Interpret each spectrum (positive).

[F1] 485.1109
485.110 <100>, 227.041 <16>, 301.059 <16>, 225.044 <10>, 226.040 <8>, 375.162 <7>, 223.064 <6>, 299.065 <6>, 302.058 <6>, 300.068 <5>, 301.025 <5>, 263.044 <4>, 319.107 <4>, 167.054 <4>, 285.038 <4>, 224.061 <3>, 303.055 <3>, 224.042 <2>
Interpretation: Ion formula probably C23H21F3N2NaO3S+. This ion alone may not settle the call. tR 7.1 min.

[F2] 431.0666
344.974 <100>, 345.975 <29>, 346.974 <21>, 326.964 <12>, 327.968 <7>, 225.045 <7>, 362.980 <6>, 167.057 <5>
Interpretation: Reads as inorganic or metal-containing ion. tR 6.9 min.

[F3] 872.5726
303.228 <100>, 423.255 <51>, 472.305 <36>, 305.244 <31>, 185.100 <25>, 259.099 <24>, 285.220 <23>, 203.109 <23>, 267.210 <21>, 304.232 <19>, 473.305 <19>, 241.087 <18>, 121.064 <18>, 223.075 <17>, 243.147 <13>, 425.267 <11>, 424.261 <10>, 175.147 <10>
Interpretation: Ion formula probably C50H82NO9S+. This ion alone may not settle the call. tR 7.3 min.

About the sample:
Source given for the study: animalia
Mass spectrometer: maXis
Preparation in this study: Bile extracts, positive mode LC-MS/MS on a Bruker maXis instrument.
Method: positive mode LC-MS/MS, maXis
Material: bile
Dataset: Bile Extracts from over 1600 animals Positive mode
Tags: Bile Acids, Animals, Bile Salts
MassIVE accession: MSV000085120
